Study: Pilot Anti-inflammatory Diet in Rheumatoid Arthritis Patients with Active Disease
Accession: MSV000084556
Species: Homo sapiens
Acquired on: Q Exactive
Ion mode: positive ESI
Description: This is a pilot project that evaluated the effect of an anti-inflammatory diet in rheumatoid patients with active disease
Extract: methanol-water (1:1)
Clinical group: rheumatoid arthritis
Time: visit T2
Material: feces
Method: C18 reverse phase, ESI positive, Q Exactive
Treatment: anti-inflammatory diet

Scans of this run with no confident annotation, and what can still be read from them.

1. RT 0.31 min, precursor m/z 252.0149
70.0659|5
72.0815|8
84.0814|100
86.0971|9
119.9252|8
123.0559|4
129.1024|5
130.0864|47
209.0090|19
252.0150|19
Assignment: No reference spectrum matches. No formula scored well. Mass differences fit HNCO to 209.0090.

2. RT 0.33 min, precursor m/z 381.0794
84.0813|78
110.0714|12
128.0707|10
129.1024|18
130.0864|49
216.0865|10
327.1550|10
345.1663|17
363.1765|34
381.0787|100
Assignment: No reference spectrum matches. No formula scored well. Low-mass fragments fit 84.0813 C5H10N+. Possible markers: 84.0813 (lysine or pipecolate immonium).

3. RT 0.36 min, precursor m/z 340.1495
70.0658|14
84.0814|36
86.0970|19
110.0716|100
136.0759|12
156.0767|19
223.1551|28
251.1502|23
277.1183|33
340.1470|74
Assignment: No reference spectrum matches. No formula scored well. Low-mass fragments fit 156.0767 C6H10N3O2+, 86.0970 C5H12N+, 84.0814 C5H10N+, 70.0658 C4H8N+. Possible markers: 86.0970 (leucine or isoleucine immonium), 84.0814 (lysine or pipecolate immonium).

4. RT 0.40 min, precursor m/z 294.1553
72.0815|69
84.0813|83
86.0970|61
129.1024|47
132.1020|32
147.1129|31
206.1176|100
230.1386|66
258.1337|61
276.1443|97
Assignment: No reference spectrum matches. Candidate ion formulas, none certain: C12H24NO7+ (score 0.53, explains 83%); C13H20N5O3+ (score 0.45, explains 96%). Top candidate: [M+H]+ of C12H23NO7. If C12H24NO7+: peaks explained: 276.1443 C12H22NO6+, 258.1337 C12H20NO5+, 230.1386 C11H20NO4+, 86.0970 C5H12N+, 84.0813 C5H10N+, 72.0815 C4H10N+. Mass differences fit H2O to 276.1443, 2 H2O to 258.1337, C6H10O5 to 132.1020.

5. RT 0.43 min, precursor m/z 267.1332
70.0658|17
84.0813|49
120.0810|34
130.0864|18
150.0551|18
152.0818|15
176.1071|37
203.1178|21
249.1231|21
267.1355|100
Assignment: Tentative composition C13H19N2O4+. The call may need more than this one scan. Estimated probability 0.58.
Possible structures for C13H18N2O4 [M+H]+ (probability): COC(=O)C(Cc1ccc(O)cc1)NC(=O)C(C)N 22% | not listed 78%

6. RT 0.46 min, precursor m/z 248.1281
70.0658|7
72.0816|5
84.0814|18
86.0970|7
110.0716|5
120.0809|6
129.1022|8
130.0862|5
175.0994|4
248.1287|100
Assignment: Assigned ions: 86.0970 C5H12N+, 84.0814 C5H10N+, 70.0658 C4H8N+. Ion C14H18NO3+, likely [M+H]+ of C14H17NO3; structure open. Estimated probability 0.79.

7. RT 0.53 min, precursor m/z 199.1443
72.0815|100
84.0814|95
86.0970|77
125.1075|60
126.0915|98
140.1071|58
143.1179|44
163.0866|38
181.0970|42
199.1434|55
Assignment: Fragments: 126.0915 C7H12NO+, 84.0814 C5H10N+, 72.0815 C4H10N+. Ion C10H19N2O2+, likely [M+H]+ of C10H18N2O2; structure open. Estimated probability 0.82.
Possible structures for C10H18N2O2 [M+H]+ (probability): N-(4-acetamidobutyl)-2-methylprop-2-enamide, C=C(C)C(=O)NCCCCNC(C)=O 10% | N-[4-(prop-2-enoylamino)butyl]propanamide, C=CC(=O)NCCCCNC(=O)CC 7% | not listed 83%

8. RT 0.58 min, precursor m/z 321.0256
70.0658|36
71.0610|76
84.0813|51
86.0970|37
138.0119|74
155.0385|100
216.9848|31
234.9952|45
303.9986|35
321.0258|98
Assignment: Fragment formulas: 155.0385 C5H7N4S+, 71.0610 C3H7N2+. Tentative composition C8H13N6O2S3+. Likely class: Azoles. Estimated probability 0.69.

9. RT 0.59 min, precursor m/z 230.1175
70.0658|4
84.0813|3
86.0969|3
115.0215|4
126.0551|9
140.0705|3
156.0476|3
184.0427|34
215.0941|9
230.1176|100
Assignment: Tentative composition C14H16NO2+. The call may need more than this one scan.

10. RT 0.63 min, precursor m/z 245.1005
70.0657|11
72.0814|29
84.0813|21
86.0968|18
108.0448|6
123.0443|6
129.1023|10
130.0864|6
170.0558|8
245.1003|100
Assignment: Main product ions: 84.0813 C5H10N+, 72.0814 C4H10N+. Tentative composition C10H14N4NaO2+. Estimated probability 0.54.

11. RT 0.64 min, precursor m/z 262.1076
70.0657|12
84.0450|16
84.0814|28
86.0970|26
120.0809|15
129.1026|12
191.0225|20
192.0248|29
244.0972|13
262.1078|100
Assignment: Tentative composition C14H16NO4+. This ion alone may not settle the call. Estimated probability 0.51.

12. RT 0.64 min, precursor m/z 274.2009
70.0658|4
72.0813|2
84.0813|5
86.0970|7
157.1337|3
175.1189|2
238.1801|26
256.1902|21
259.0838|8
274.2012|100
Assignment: Fragment formulas: 256.1902 C14H26NO3+, 238.1801 C14H24NO2+. Ion C14H28NO4+, likely [M+H]+ of C14H27NO4; structure open. Estimated probability 0.83.

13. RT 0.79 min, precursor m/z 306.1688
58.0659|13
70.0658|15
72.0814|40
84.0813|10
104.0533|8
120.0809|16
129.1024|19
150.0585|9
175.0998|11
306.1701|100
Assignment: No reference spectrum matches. No formula scored well. Low-mass fragments fit 120.0809 C8H10N+, 84.0813 C5H10N+, 72.0814 C4H10N+, 70.0658 C4H8N+, 58.0659 C3H8N+. Possible markers: 120.0809 (phenylalanine immonium), 84.0813 (lysine or pipecolate immonium), 70.0658 (proline immonium).

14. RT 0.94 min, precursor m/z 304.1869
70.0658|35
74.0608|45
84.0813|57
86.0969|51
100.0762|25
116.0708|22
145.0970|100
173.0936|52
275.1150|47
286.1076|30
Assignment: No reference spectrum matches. No formula scored well. Low-mass fragments fit 145.0970 C6H13N2O2+, 116.0708 C5H10NO2+, 100.0762 C5H10NO+, 86.0969 C5H12N+, 84.0813 C5H10N+, 74.0608 C3H8NO+, 70.0658 C4H8N+. Possible markers: 86.0969 (leucine or isoleucine immonium), 84.0813 (lysine or pipecolate immonium), 70.0658 (proline immonium).

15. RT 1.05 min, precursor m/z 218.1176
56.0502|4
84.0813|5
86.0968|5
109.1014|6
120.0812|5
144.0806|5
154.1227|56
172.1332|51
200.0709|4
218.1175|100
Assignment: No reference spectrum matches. No formula scored well. Low-mass fragments fit 144.0806 C10H10N+, 120.0812 C8H10N+, 109.1014 C8H13+, 86.0968 C5H12N+, 84.0813 C5H10N+, 56.0502 C3H6N+.

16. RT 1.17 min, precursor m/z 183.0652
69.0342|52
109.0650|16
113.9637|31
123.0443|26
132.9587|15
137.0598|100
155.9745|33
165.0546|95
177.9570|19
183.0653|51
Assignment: Peaks explained: 165.0546 C9H9O3+, 137.0598 C8H9O2+. [M+H]+ of C9H10O4; best candidate, uncertain: 3,5-Dihydroxyphenylpropionoic acid, O=C(O)CCc1cc(O)cc(O)c1. Estimated probability 0.57.
Possible structures for C9H10O4 [M+H]+ (probability): 3,5-Dihydroxyphenylpropionoic acid, O=C(O)CCc1cc(O)cc(O)c1 57% | not listed 43%

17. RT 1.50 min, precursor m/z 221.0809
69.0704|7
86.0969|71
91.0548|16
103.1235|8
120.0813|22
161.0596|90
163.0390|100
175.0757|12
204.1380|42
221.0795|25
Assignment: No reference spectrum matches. No formula scored well. Mass differences fit CH2O2 to 175.0757, C2H4O2 to 161.0596. Low-mass fragments fit 91.0548 C7H7+, 86.0969 C5H12N+, 69.0704 C5H9+. Possible markers: 91.0548 (benzyl or tropylium), 86.0969 (leucine or isoleucine immonium).

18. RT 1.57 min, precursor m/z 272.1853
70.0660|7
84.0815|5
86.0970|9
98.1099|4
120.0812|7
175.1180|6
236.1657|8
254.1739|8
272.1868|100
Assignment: Main product ions: 254.1739 C14H24NO3+, 236.1657 C14H22NO2+, 120.0812 C8H10N+, 86.0970 C5H12N+, 84.0815 C5H10N+, 70.0660 C4H8N+. Tentative composition C14H26NO4+. Estimated probability 0.84.

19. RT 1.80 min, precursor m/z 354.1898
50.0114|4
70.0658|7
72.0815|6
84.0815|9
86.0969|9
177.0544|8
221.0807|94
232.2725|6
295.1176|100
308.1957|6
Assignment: Ion C18H28NO6+, likely [M]+ of C18H28NO6; structure open. Estimated probability 0.70.

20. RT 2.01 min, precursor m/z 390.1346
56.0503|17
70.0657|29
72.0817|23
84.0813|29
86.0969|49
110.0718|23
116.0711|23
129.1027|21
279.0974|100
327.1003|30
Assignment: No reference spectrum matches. No formula scored well. Low-mass fragments fit 129.1027 C6H13N2O+, 116.0711 C5H10NO2+, 86.0969 C5H12N+, 84.0813 C5H10N+, 72.0817 C4H10N+, 70.0657 C4H8N+, 56.0503 C3H6N+. Possible markers: 86.0969 (leucine or isoleucine immonium), 84.0813 (lysine or pipecolate immonium), 70.0657 (proline immonium).

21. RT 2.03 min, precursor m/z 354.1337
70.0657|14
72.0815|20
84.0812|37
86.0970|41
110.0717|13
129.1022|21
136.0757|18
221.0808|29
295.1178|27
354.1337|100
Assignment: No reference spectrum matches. No formula scored well. Low-mass fragments fit 86.0970 C5H12N+, 84.0812 C5H10N+, 72.0815 C4H10N+, 70.0657 C4H8N+. Possible markers: 86.0970 (leucine or isoleucine immonium), 84.0812 (lysine or pipecolate immonium), 70.0657 (proline immonium).

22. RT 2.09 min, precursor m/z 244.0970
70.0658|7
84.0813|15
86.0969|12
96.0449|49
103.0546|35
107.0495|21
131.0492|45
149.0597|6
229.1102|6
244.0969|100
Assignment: Peaks explained: 131.0492 C9H7O+, 107.0495 C7H7O+, 103.0546 C8H7+, 96.0449 C5H6NO+. Tentative composition C14H14NO3+. Estimated probability 0.86.
Possible structures for C14H14NO3 [M]+ (probability): 2-(3-hydroxypyridin-1-ium-1-yl)-3-phenylpropanoate, O=C(O)C(Cc1ccccc1)[n+]1cccc(O)c1 30% | not listed 70%

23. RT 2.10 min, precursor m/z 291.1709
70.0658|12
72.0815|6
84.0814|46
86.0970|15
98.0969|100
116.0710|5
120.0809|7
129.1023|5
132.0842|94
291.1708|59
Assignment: Ion C16H23N2O3+, likely [M+H]+ of C16H22N2O3; structure open. Likely class: Carboxylic acids and derivatives. This scan alone may not settle the call. Estimated probability 0.84.

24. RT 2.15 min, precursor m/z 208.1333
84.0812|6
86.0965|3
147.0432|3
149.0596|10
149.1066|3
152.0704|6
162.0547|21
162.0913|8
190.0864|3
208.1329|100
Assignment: Tentative composition C12H18NO2+.

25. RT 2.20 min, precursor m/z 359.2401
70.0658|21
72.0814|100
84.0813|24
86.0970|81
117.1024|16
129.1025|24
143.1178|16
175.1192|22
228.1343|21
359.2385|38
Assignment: Assigned ions: 129.1025 C6H13N2O+, 86.0970 C5H12N+, 84.0813 C5H10N+, 72.0814 C4H10N+. Ion C15H31N6O4+, likely [M+H]+ of C15H30N6O4; structure open. Estimated probability 0.88.

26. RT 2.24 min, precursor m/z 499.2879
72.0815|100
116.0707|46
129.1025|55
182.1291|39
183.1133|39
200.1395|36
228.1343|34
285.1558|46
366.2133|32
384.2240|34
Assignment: Peaks explained: 285.1558 C12H21N4O4+, 129.1025 C6H13N2O+, 116.0707 C5H10NO2+, 72.0815 C4H10N+. Ion C22H39N6O7+, likely [M+H]+ of C22H38N6O7; structure open. Likely class: Polypeptides. Estimated probability 0.84.
Possible structures for C22H38N6O7 [M+H]+ (probability): CC(C)C(NC(=O)C(N)CCC(N)=O)C(=O)NCC(=O)NC(C(=O)N1CCCC1C(=O)O)C(C)C (in silico) 12% | not listed 88%

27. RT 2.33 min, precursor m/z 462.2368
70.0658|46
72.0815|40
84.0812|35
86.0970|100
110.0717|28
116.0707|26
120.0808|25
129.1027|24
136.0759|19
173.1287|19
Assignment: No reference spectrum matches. No formula scored well. Low-mass fragments fit 129.1027 C6H13N2O+, 120.0808 C8H10N+, 116.0707 C5H10NO2+, 86.0970 C5H12N+, 84.0812 C5H10N+, 72.0815 C4H10N+, 70.0658 C4H8N+. Possible markers: 120.0808 (phenylalanine immonium), 86.0970 (leucine or isoleucine immonium), 84.0812 (lysine or pipecolate immonium).

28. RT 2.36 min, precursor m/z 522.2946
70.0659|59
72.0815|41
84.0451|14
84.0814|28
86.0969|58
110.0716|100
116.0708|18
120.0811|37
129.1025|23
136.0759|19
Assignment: Tentative composition C25H40N5O7+. Estimated probability 0.72.

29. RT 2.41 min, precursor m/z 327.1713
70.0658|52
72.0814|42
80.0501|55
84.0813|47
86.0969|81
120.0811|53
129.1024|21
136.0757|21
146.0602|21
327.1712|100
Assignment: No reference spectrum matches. Candidate ion formulas, none certain: C19H23N2O3+ (score 0.18, explains 92%). Low-mass fragments fit 120.0811 C8H10N+, 86.0969 C5H12N+, 84.0813 C5H10N+, 80.0501 C5H6N+, 72.0814 C4H10N+, 70.0658 C4H8N+. Possible markers: 120.0811 (phenylalanine immonium), 86.0969 (leucine or isoleucine immonium), 84.0813 (lysine or pipecolate immonium).

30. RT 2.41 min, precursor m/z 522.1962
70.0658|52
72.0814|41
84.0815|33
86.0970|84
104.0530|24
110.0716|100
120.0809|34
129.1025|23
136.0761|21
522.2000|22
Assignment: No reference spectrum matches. No formula scored well. Low-mass fragments fit 136.0761 C8H10NO+, 120.0809 C8H10N+, 86.0970 C5H12N+, 84.0815 C5H10N+, 72.0814 C4H10N+, 70.0658 C4H8N+. Possible markers: 136.0761 (tyrosine immonium), 120.0809 (phenylalanine immonium), 86.0970 (leucine or isoleucine immonium).
